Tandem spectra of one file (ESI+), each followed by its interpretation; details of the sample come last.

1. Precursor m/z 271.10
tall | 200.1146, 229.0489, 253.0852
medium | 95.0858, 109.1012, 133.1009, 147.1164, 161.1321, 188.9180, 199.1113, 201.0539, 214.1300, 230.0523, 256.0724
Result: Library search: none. No formula scored well. Low-mass fragments fit 161.1321 C12H17+, 147.1164 C11H15+, 133.1009 C10H13+, 109.1012 C8H13+, 95.0858 C7H11+. Retention 2 s.

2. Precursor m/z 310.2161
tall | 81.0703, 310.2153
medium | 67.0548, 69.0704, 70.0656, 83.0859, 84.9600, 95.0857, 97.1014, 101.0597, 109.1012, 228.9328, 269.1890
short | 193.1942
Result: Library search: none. No formula scored well. Low-mass fragments fit 109.1012 C8H13+, 101.0597 C5H9O2+, 97.1014 C7H13+, 95.0857 C7H11+, 83.0859 C6H11+. Retention 8 s.

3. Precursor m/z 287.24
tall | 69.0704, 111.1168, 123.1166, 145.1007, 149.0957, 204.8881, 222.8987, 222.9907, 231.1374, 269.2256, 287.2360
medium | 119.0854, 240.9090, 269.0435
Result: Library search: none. No formula scored well. Low-mass fragments fit 111.1168 C8H15+. Retention 9 s.

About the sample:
Organism: Aspergillus wentii
Acquired on: Q Exactive
Title: FAC-MS A terreus
